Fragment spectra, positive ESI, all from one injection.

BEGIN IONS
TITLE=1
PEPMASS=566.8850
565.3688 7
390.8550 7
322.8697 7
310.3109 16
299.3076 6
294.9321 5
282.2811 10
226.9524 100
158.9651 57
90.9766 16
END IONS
Reads as inorganic or metal-containing ion. Retention time: 9.5 min.

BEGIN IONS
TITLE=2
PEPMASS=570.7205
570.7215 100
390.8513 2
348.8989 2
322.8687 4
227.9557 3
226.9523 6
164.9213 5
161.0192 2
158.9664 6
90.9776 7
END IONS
Reads as inorganic or metal-containing ion. Retention time: 10.1 min.

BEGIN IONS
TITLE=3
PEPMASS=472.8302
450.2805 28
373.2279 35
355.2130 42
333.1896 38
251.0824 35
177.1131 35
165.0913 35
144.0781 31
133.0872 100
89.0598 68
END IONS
Low-mass fragments fit 133.0872 C6H13O3+, 89.0598 C4H9O2+. Often a marker: 133.0872 (polyethylene glycol unit), 89.0598 (polyethylene glycol unit); isomers are possible. No confident formula. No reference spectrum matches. Retention time: 7.3 min.

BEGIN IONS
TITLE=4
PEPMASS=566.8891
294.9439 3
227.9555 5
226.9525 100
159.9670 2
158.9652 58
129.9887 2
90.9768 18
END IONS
Reads as inorganic or metal-containing ion. Retention time: 11.0 min.

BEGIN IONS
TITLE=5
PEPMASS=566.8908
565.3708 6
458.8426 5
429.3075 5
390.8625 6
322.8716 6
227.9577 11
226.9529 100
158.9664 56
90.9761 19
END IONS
Reads as inorganic or metal-containing ion. Retention time: 9.6 min.

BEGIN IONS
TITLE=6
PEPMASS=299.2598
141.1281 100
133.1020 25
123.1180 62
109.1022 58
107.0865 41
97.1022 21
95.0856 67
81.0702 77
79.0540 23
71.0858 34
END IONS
Tentatively 10-Oxooctadecanoic acid, CCCCCCCCC(=O)CCCCCCCCC(=O)O (C18H34O3, [M+H]+). Retention time: 7.3 min.
Ranked candidates for C18H34O3 [M+H]+: 10-Oxooctadecanoic acid, CCCCCCCCC(=O)CCCCCCCCC(=O)O, p=0.51 | not listed, p=0.49
Assigned peaks: 71.0858 = C5H11+ | 79.0540 = C6H7+ | 81.0702 = C6H9+ | 95.0856 = C7H11+ | 97.1022 = C7H13+ | 107.0865 = C8H11+ (loss of C10H24O3) | 109.1022 = C8H13+ (loss of C10H22O3) | 123.1180 = C9H15+ (loss of C9H20O3) | 133.1020 = C10H13+ (loss of C8H22O3) | 141.1281 = C9H17O+ (loss of C9H18O2)

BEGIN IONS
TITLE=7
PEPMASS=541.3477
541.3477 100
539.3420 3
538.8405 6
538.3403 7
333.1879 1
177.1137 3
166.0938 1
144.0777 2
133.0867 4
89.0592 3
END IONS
Low-mass fragments fit 89.0592 C4H9O2+. Often a marker: 89.0592 (polyethylene glycol unit); isomers are possible. No confident formula. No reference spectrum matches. Retention time: 7.3 min.

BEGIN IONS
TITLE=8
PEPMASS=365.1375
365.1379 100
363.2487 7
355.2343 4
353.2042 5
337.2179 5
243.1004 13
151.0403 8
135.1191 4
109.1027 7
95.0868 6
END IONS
Tentative composition C20H22NaO5+. Retention time: 7.0 min.
Assigned peaks: 95.0868 = C7H11+ | 109.1027 = C8H13+ | 151.0403 = C8H7O3+ | 243.1004 = C13H16NaO3+ (loss of C7H6O2) | 365.1379 = precursor

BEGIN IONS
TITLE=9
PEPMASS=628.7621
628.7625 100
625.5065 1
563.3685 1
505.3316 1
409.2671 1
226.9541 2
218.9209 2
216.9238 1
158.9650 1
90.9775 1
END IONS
Reads as inorganic or metal-containing ion. A better scan would help confirm this. Retention time: 10.8 min.

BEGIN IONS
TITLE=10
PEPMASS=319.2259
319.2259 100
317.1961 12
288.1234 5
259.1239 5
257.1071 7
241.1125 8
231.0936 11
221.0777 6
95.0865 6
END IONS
Tentative composition C20H31O3+. A better scan would help confirm this. Retention time: 7.0 min.

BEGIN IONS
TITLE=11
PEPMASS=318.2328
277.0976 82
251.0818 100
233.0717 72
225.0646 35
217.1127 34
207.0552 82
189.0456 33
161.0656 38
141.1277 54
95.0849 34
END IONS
No confident formula. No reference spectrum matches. Retention time: 7.3 min.

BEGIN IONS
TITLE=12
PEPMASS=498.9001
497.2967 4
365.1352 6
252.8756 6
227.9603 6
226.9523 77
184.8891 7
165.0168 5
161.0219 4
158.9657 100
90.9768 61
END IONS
Reads as salt cluster ion (C7H3O10F6Na6+). Retention time: 10.2 min.

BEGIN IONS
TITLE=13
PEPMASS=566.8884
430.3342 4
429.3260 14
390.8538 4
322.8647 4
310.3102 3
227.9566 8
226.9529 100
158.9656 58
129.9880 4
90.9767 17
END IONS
Reads as inorganic or metal-containing ion. Retention time: 10.1 min.

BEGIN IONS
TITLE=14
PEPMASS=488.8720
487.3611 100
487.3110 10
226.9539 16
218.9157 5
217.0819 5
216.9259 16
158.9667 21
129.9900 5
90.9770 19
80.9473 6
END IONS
Reads as inorganic or metal-containing ion. Retention time: 10.6 min.

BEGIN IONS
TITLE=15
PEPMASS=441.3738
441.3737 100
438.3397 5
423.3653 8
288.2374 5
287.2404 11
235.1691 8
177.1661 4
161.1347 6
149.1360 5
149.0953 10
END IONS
Ion formula C30H49O2+; adduct and structure open. A better scan would help confirm this. Retention time: 8.9 min.
Ranked candidates for C30H48O2 [M+H]+: 11-oxo-alpha-amyrin, CC1CCC2(C)CCC3(C)C(=CC(=O)C4C5(C)CCC(O)C(C)(C)C5CCC43C)C2C1C, p=0.18 | 11-oxo-beta-amyrin, CC1(C)CCC2(C)CCC3(C)C(=CC(=O)C4C5(C)CCC(O)C(C)(C)C5CCC43C)C2C1, p=0.03 | not listed, p=0.79
Assigned peaks: 177.1661 = C13H21+ | 235.1691 = C15H23O2+ | 287.2404 = C20H31O+ (loss of C10H18O) | 423.3653 = C30H47O+ (loss of H2O) | 441.3737 = precursor

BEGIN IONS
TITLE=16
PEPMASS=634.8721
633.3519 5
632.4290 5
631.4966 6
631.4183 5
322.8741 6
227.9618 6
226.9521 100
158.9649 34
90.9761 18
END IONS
Reads as inorganic or metal-containing ion. Retention time: 9.8 min.

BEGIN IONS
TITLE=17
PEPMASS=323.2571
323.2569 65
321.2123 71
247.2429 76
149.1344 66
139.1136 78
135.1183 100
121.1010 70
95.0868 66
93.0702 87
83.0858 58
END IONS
Tentative composition C18H36NaO3+. A better scan would help confirm this. Retention time: 7.2 min.
Ranked candidates for C18H36O3 [M+Na]+: 18-hydroxyoctadecanoic acid, O=C(O)CCCCCCCCCCCCCCCCCO, p=0.15 | 10(S)-Hydroxyoctadecanoic acid, CCCCCCCCC(O)CCCCCCCCC(=O)O, p=0.07 | 9-hydroxy-octadecanoate, CCCCCCCCCC(O)CCCCCCCC(=O)O, p=0.03 | not listed, p=0.75
Assigned peaks: 83.0858 = C6H11+ | 93.0702 = C7H9+ | 95.0868 = C7H11+ | 121.1010 = C9H13+ | 135.1183 = C10H15+ (loss of C8H21NaO3) | 139.1136 = C9H15O+ (loss of C9H21NaO2) | 149.1344 = C11H17+ (loss of C7H19NaO3) | 247.2429 = C18H31+ (loss of H5NaO3) | 323.2569 = precursor

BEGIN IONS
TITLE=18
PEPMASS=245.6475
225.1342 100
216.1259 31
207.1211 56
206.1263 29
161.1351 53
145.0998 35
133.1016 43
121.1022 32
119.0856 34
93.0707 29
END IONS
No confident formula. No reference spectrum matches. Retention time: 7.1 min.

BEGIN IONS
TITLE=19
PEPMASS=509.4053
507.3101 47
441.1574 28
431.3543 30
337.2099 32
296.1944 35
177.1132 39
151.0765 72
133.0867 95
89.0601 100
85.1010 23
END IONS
Likely formula C27H56O8 ([M+H]+, ion C27H57O8+). A better scan would help confirm this. Retention time: 7.5 min.
Ranked candidates for C27H56O8 [M+H]+: CCCCCCCCCCCCCOCCOCCOCCOCCOCCOCCOCCO, p=0.11 | CC(C)CCCCCCCCCCOCCOCCOCCOCCOCCOCCOCCO, p=0.06 | not listed, p=0.83
Assigned peaks: 85.1010 = C6H13+ | 151.0765 = C9H11O2+

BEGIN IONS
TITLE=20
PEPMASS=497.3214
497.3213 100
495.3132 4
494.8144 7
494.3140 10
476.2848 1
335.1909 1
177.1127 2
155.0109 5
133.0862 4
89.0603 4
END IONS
Low-mass fragments fit 89.0603 C4H9O2+. Often a marker: 89.0603 (polyethylene glycol unit); isomers are possible. No confident formula. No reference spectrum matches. Retention time: 7.2 min.

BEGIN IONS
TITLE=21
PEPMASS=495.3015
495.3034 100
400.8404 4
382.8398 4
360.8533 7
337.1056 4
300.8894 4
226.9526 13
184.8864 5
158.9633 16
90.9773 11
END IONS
Ion formula C29H45NaO3P+; adduct and structure open. This ion alone may not settle the call. Retention time: 9.3 min.

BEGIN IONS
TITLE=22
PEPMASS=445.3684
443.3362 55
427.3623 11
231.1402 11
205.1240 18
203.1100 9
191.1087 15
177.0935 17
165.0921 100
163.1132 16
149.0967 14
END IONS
Tentative composition C29H49O3+. Class: Prenol lipids. Retention time: 8.3 min.
Ranked candidates for C29H48O3 [M+H]+: Cc1c(C)c2c(c(C)c1O)CC(=O)C(C)(CCCC(C)CCCC(C)CCCC(C)C)O2, p=0.07 | Cc1c(C)c2c(c(C)c1O)CCC(C)(CCCC(C)CCCC(C)CCCC1(C)CO1)O2 (in silico), p=0.06 | Cc1c(C)c2c(c(C)c1O)CCC(C)(CCCC(C)CCCC(C)CCCC(C)C=O)O2 (in silico), p=0.05 | not listed, p=0.82
Assigned peaks: 149.0967 = C10H13O+ | 163.1132 = C11H15O+ | 165.0921 = C10H13O2+ | 191.1087 = C12H15O2+ | 205.1240 = C13H17O2+ | 231.1402 = C15H19O2+ | 427.3623 = C29H47O2+ (loss of H2O)

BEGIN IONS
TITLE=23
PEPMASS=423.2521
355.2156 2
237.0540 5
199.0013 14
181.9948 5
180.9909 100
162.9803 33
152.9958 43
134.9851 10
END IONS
Tentatively dibutyl 2-dibutoxyphosphorylbutanedioate, CCCCOC(=O)CC(C(=O)OCCCC)P(=O)(OCCCC)OCCCC (C20H39O7P, [M+H]+). Retention time: 7.5 min.
Ranked candidates for C20H39O7P [M+H]+: dibutyl 2-dibutoxyphosphorylbutanedioate, CCCCOC(=O)CC(C(=O)OCCCC)P(=O)(OCCCC)OCCCC, p=0.64 | not listed, p=0.36
Assigned peaks: 134.9851 = C3H4O4P+ | 152.9958 = C3H6O5P+ | 162.9803 = C4H4O5P+ | 180.9909 = C4H6O6P+ | 199.0013 = C4H8O7P+ | 237.0540 = C8H14O6P+ (loss of C12H26O)

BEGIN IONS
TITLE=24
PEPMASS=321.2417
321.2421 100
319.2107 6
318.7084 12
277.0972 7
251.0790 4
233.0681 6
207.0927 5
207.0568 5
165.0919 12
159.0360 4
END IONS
Ion formula C18H34NaO3+; adduct and structure open. This ion alone may not settle the call. Retention time: 7.4 min.

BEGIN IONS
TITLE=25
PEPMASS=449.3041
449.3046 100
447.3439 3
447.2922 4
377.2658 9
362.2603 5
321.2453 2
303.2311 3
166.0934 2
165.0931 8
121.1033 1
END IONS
Low-mass fragments fit 165.0931 C10H13O2+. No confident formula. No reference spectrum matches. Retention time: 8.0 min.

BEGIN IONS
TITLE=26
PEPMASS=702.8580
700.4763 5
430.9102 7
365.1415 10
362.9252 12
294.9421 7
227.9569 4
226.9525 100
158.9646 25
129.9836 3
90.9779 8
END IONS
Reads as salt cluster ion (C7H14O21P2Na9+). Retention time: 10.7 min.

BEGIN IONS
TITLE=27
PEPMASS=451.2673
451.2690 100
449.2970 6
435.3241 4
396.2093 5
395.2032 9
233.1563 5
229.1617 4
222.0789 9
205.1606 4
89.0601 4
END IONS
Neutral losses: C4H8 to 395.2032. Low-mass fragments fit 89.0601 C4H9O2+. Often a marker: 89.0601 (polyethylene glycol unit); isomers are possible. No confident formula. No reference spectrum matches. Retention time: 7.9 min.

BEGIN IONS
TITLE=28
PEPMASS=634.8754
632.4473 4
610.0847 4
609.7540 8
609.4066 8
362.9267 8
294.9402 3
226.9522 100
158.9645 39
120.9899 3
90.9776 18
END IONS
Reads as inorganic or metal-containing ion. Retention time: 10.6 min.

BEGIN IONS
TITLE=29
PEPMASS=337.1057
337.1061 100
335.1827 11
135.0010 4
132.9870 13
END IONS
Ion formula C18H18NaO5+; adduct and structure open. This ion alone may not settle the call. Retention time: 10.2 min.

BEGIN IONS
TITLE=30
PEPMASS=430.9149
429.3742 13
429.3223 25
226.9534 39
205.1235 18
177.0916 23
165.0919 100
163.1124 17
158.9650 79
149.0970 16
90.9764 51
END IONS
Reads as salt cluster ion (C6O6F9Na4+). Retention time: 10.2 min.

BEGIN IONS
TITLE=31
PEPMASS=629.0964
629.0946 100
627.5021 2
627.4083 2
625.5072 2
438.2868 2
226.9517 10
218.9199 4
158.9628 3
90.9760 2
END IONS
Reads as inorganic or metal-containing ion. Retention time: 10.7 min.

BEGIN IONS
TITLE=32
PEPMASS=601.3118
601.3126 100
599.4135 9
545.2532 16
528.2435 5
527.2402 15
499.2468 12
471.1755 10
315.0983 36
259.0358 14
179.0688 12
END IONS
Likely formula C28H51O10P ([M+Na]+, ion C28H51NaO10P+). Retention time: 8.2 min.
Assigned peaks: 179.0688 = C8H12NaO3+ | 259.0358 = C8H13NaO6P+ | 315.0983 = C12H21NaO6P+ | 471.1755 = C20H33NaO9P+ (loss of C8H18O) | 527.2402 = C24H41NaO9P+ (loss of C4H10O) | 545.2532 = C24H43NaO10P+ (loss of C4H8) | 601.3126 = precursor

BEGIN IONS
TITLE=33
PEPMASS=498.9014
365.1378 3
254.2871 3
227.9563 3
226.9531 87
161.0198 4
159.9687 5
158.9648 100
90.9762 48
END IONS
Reads as salt cluster ion (C7H3O10F6Na6+). Retention time: 10.9 min.

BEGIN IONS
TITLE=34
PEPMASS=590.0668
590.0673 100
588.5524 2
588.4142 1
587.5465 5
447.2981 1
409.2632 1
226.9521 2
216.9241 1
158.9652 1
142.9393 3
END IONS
Reads as inorganic or metal-containing ion. Retention time: 10.3 min.

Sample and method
Species: Homo sapiens
Instrument: impact
Clinical group: healthy
Material: feces
Extract: methanol-water (1:1)
Method: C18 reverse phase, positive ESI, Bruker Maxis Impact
Title: SEED Grants - - Fecal
Tags: GNPS, SEED Grants, Metabolomics, Fecal
